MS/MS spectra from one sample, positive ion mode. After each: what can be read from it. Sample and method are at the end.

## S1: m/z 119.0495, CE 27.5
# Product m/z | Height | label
65.039 | 161 | C5H5+ (C3H2O lost)
79.055 | 22 | 
91.055 | 1000 | C7H7+ (CO lost)
92.058 | 14 | 
93.071 | 16 | 
103.055 | 42 | 
104.062 | 27 | 
115.055 | 13 | 
117.070 | 67 | 
119.049 | 238 | precursor
Which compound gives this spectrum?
Ion formula C8H7O+; adduct and structure open.
Chance of each structure: Phenylacetic acid, O=C(O)Cc1ccccc1 as [M+H-H2O]+: 0.30 | 4-ethenylidenecyclohexa-2,5-dien-1-one, C=C=C1C=CC(=O)C=C1 as [M+H]+: 0.04 | not listed: 0.66

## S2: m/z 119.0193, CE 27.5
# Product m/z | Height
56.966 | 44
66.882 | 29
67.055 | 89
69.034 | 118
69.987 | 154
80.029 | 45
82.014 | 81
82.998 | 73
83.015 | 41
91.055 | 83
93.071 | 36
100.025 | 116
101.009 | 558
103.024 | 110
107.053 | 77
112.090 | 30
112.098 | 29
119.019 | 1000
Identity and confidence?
Reads as magnesium adduct ion (MgC2H7O4+).

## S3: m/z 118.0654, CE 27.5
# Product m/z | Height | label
50.006 | 16 | 
50.016 | 40 | 
51.024 | 88 | C4H3+ (C4H5N lost)
53.039 | 832 | C4H5+ (C4H3N lost)
55.019 | 40 | 
55.055 | 26 | 
58.066 | 23 | 
59.074 | 35 | 
65.039 | 29 | 
71.050 | 19 | 
72.082 | 134 | 
76.934 | 107 | 
77.039 | 168 | C6H5+ (C2H3N lost)
79.055 | 41 | C6H7+ (C2HN lost)
81.034 | 88 | 
91.055 | 763 | C7H7+ (HCN lost)
92.058 | 59 | 
93.071 | 38 | 
94.945 | 27 | 
95.050 | 705 | 
97.963 | 16 | 
103.055 | 48 | 
104.063 | 52 | 
105.045 | 415 | 
115.055 | 38 | 
116.058 | 113 | 
118.066 | 1000 | precursor
Which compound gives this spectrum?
Ion formula probably C8H8N+.

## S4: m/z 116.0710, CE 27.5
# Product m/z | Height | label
56.050 | 13 | 
56.966 | 13 | 
70.066 | 1000 | C4H8N+ (CH2O2 lost)
98.072 | 13 | 
100.025 | 12 | 
116.071 | 91 | precursor
Annotation?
Ion C5H10NO2+, likely [M+H]+ of C5H9NO2; structure open. Likely class: Carboxylic acids and derivatives.
Chance of each structure for C5H9NO2 [M+H]+: 1-methylazetidine-2-carboxylic acid, CN1CCC1C(=O)O: 0.28 | Proline, O=C(O)C1CCCN1: 0.10 | 2-amino-3-methylbut-3-enoic acid, C=C(C)C(N)C(=O)O: 0.04 | not listed: 0.58

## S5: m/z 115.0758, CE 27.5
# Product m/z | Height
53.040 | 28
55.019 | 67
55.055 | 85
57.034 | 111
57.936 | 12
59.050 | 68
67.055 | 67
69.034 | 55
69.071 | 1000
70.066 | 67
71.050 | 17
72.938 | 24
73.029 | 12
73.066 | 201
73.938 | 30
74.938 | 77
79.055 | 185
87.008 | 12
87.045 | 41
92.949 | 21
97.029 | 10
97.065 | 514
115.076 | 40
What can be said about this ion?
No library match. No formula scored well. Losses from the precursor: H2O to 97.065, 2 H2O to 79.055, C2H2O to 73.066, CH2O2 to 69.071. Fragments with one fitting formula: 97.065 C6H9O+.

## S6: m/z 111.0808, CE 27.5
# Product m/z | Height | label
51.024 | 12 | 
53.040 | 100 | C4H5+ (C3H6O lost)
55.019 | 143 | C3H3O+ (C4H8 lost)
55.055 | 404 | C4H7+ (C3H4O lost)
57.034 | 17 | C3H5O+ (C4H6 lost)
65.039 | 57 | C5H5+ (C2H6O lost)
67.055 | 63 | C5H7+ (C2H4O lost)
68.050 | 9 | 
69.034 | 227 | C4H5O+ (C3H6 lost)
69.071 | 26 | C5H9+ (C2H2O lost)
70.066 | 14 | 
70.943 | 9 | 
77.039 | 38 | C6H5+ (CH6O lost)
79.055 | 18 | C6H7+ (CH4O lost)
81.034 | 9 | 
81.071 | 32 | C6H9+ (CH2O lost)
83.050 | 105 | C5H7O+ (C2H4 lost)
83.086 | 86 | C6H11+ (CO lost)
88.005 | 33 | 
91.055 | 226 | 
93.034 | 16 | 
93.070 | 307 | C7H9+ (H2O lost)
95.050 | 103 | C6H7O+ (CH4 lost)
96.057 | 14 | 
97.010 | 10 | 
97.029 | 20 | 
105.045 | 42 | 
111.081 | 1000 | precursor
What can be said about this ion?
Ion C7H11O+, likely [M+H]+ of C7H10O; structure open.

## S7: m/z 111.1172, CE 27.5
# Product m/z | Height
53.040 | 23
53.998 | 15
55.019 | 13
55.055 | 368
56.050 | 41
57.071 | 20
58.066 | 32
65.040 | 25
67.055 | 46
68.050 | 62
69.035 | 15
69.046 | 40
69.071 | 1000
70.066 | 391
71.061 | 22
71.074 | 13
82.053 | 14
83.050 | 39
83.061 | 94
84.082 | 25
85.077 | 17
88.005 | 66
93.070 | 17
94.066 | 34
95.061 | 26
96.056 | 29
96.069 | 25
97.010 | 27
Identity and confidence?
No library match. No formula scored well. Losses from the precursor: C3H6 to 69.071, C4H8 to 55.055.

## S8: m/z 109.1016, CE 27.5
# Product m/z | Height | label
53.040 | 113 | C4H5+ (C4H8 lost)
54.035 | 18 | 
55.019 | 13 | 
55.055 | 136 | C4H7+ (C4H6 lost)
56.050 | 28 | 
65.039 | 97 | C5H5+ (C3H8 lost)
66.035 | 15 | 
67.055 | 1000 | C5H7+ (C3H6 lost)
68.050 | 292 | 
69.046 | 183 | 
69.071 | 61 | C5H9+ (C3H4 lost)
71.097 | 24 | 
79.055 | 134 | C6H7+ (C2H6 lost)
80.050 | 41 | 
81.034 | 151 | 
81.045 | 21 | 
81.071 | 359 | C6H9+ (C2H4 lost)
82.066 | 127 | 
83.061 | 52 | 
91.055 | 22 | 
92.050 | 38 | 
93.045 | 39 | 
94.042 | 20 | 
94.053 | 21 | 
94.061 | 23 | 
94.078 | 14 | 
107.086 | 45 | 
109.102 | 373 | precursor
What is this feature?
Ion formula probably C8H13+. This spectrum alone may not be enough to confirm it.

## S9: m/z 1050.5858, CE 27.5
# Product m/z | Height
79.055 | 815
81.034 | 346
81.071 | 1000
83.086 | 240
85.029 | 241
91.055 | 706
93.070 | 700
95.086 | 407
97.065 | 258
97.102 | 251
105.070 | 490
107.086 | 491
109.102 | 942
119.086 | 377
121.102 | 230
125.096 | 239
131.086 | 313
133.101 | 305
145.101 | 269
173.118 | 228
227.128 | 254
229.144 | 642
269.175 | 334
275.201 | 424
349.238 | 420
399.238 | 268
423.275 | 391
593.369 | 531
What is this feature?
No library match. No formula scored well. Fragments with one fitting formula: 173.118 C9H17O3+, 145.101 C11H13+, 133.101 C10H13+, 131.086 C10H11+, 125.096 C8H13O+, 121.102 C9H13+, 119.086 C9H11+, 109.102 C8H13+, 107.086 C8H11+, 105.070 C8H9+, 97.102 C7H13+, 97.065 C6H9O+, 95.086 C7H11+, 93.070 C7H9+, 91.055 C7H7+, 85.029 C4H5O2+. Possible markers: 91.055 (benzyl or tropylium).

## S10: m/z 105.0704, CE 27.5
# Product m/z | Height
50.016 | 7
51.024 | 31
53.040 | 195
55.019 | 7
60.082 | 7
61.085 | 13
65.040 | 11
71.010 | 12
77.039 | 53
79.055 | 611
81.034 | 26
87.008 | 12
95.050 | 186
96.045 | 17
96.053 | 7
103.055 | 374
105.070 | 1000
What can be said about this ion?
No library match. No formula scored well. Fragments with one fitting formula: 103.055 C8H7+.

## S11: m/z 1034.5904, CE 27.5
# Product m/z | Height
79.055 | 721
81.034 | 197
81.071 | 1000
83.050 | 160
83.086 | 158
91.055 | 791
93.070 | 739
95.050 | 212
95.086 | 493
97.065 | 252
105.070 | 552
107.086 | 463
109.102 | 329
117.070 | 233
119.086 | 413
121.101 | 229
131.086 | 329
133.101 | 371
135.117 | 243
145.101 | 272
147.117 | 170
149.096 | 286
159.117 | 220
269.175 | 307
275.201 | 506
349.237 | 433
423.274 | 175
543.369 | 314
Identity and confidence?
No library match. No formula scored well. Fragments with one fitting formula: 159.117 C12H15+, 149.096 C10H13O+, 147.117 C11H15+, 145.101 C11H13+, 135.117 C10H15+, 133.101 C10H13+, 131.086 C10H11+, 121.101 C9H13+, 119.086 C9H11+, 117.070 C9H9+, 109.102 C8H13+, 107.086 C8H11+, 105.070 C8H9+, 97.065 C6H9O+, 95.086 C7H11+, 95.050 C6H7O+, 93.070 C7H9+, 91.055 C7H7+. Possible markers: 91.055 (benzyl or tropylium).

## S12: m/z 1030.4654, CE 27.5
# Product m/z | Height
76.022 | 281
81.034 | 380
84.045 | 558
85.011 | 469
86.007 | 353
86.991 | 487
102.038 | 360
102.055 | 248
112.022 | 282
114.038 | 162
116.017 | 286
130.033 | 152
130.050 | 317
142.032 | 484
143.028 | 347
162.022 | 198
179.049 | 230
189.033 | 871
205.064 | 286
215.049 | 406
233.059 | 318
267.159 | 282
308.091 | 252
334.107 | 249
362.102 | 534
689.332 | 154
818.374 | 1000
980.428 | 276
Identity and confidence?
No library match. No formula scored well. Fragments with one fitting formula: 130.050 C5H8NO3+, 102.055 C4H8NO2+.

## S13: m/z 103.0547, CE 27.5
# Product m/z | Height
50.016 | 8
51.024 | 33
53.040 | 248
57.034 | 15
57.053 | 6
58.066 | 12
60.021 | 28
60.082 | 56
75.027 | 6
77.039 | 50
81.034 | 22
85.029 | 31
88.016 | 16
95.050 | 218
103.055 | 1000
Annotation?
Ion formula probably C8H7+. This spectrum alone may not be enough to confirm it.

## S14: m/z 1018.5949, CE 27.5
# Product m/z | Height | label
79.055 | 697 | C6H7+
81.071 | 1000 | C6H9+
83.086 | 185 | C6H11+
91.055 | 675 | C7H7+
93.070 | 756 | C7H9+
95.050 | 167 | C6H7O+
95.086 | 408 | C7H11+
97.065 | 229 | C6H9O+
105.070 | 511 | C8H9+
107.086 | 488 | C8H11+
109.102 | 202 | C8H13+
117.070 | 252 | C9H9+
119.086 | 347 | C9H11+
121.101 | 241 | C9H13+
131.086 | 332 | C10H11+
133.101 | 302 | C10H13+
135.117 | 197 | C10H15+
145.101 | 244 | C11H13+
147.117 | 161 | C11H15+
149.096 | 156 | C10H13O+
149.133 | 191 | C11H17+
159.117 | 213 | C12H15+
269.175 | 522 | C15H25O4+
275.201 | 467 | C18H27O2+
349.237 | 452 | C21H33O4+
449.290 | 316 | C26H41O6+
463.306 | 466 | C27H43O6+
543.368 | 638 | 
Which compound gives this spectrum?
Ion formula probably C51H88NO19+.

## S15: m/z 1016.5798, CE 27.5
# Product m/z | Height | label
79.055 | 457 | C6H7+
81.071 | 478 | C6H9+
83.086 | 142 | C6H11+
91.055 | 372 | C7H7+
93.071 | 361 | C7H9+
95.086 | 224 | C7H11+
97.029 | 120 | C5H5O2+
97.102 | 152 | C7H13+
105.070 | 259 | C8H9+
107.050 | 128 | C7H7O+
107.086 | 261 | C8H11+
117.070 | 146 | C9H9+
119.086 | 229 | C9H11+
125.096 | 136 | C8H13O+
131.086 | 169 | C10H11+
133.101 | 151 | C10H13+
145.101 | 150 | C11H13+
223.133 | 184 | C13H19O3+
227.128 | 129 | C12H19O4+
269.175 | 162 | C15H25O4+
273.185 | 160 | C18H25O2+
275.201 | 213 | C18H27O2+
291.196 | 1000 | C18H27O3+
349.238 | 207 | C21H33O4+
365.233 | 460 | C21H33O5+
545.347 | 151 | 
559.364 | 596 | C33H51O7+
639.426 | 333 | C39H59O7+
Annotation?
Ion formula probably C51H86NO19+.

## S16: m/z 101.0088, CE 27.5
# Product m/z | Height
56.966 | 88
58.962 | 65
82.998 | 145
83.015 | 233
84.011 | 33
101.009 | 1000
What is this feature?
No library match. No formula scored well. Losses from the precursor: H2O to 82.998, C3H6 to 58.962.

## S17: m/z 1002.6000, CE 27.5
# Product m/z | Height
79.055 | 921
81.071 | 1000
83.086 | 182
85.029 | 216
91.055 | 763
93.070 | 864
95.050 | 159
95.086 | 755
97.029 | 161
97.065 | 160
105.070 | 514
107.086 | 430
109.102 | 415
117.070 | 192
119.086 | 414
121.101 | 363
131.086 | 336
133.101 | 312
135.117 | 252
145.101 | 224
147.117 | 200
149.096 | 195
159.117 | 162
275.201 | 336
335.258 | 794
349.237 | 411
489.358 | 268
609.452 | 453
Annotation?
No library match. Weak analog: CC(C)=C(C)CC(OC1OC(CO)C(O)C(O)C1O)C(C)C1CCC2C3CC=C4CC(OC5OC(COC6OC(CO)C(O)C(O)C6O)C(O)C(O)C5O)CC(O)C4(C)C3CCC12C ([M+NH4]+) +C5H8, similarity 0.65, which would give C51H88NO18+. No formula scored well. Fragments with one fitting formula: 159.117 C12H15+, 149.096 C10H13O+, 147.117 C11H15+, 145.101 C11H13+, 135.117 C10H15+, 133.101 C10H13+, 131.086 C10H11+, 121.101 C9H13+, 119.086 C9H11+, 117.070 C9H9+, 109.102 C8H13+, 107.086 C8H11+, 105.070 C8H9+, 97.065 C6H9O+, 97.029 C5H5O2+, 95.086 C7H11+, 95.050 C6H7O+, 93.070 C7H9+, 91.055 C7H7+, 83.086 C6H11+. Possible markers: 91.055 (benzyl or tropylium).

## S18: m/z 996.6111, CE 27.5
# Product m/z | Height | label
69.071 | 123 | C5H9+
71.086 | 189 | C5H11+
79.055 | 166 | C6H7+
81.034 | 102 | C5H5O+
81.071 | 292 | C6H9+
83.086 | 138 | C6H11+
85.029 | 212 | C4H5O2+
85.102 | 137 | C6H13+
91.055 | 74 | C7H7+
93.070 | 66 | C7H9+
95.086 | 260 | C7H11+
97.029 | 109 | C5H5O2+
97.102 | 142 | C7H13+
107.086 | 70 | C8H11+
109.102 | 499 | C8H13+
125.096 | 117 | C8H13O+
173.118 | 153 | C9H17O3+
199.133 | 71 | C11H19O3+
209.117 | 67 | C12H17O3+
227.128 | 86 | C12H19O4+
229.144 | 515 | C12H21O4+
301.165 | 197 | C15H25O6+
313.274 | 1000 | C19H37O3+
399.237 | 87 | C21H35O7+
455.375 | 91 | C27H51O5+
467.374 | 391 | C28H51O5+
539.394 | 153 | 
637.468 | 277 | C37H65O8+
Identity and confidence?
Ion formula probably C49H90NO19+.

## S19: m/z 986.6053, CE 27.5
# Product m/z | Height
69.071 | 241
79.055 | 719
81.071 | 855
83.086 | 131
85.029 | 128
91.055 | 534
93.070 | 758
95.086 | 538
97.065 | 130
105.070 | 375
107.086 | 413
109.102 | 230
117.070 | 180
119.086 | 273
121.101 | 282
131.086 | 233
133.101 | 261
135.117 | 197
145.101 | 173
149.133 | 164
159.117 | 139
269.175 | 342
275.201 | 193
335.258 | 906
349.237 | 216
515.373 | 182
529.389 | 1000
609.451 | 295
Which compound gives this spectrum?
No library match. No formula scored well. Fragments with one fitting formula: 159.117 C12H15+, 149.133 C11H17+, 145.101 C11H13+, 135.117 C10H15+, 133.101 C10H13+, 131.086 C10H11+, 121.101 C9H13+, 119.086 C9H11+, 117.070 C9H9+, 109.102 C8H13+, 107.086 C8H11+, 105.070 C8H9+, 97.065 C6H9O+, 95.086 C7H11+, 93.070 C7H9+, 91.055 C7H7+, 85.029 C4H5O2+. Possible markers: 91.055 (benzyl or tropylium).

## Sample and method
Study organism: Toxicodendron succedaneum
Acquired on: Q Exactive
Project: Reference metabolome of Toxicodendron succedaneum, several tissues, redundant spectra removed
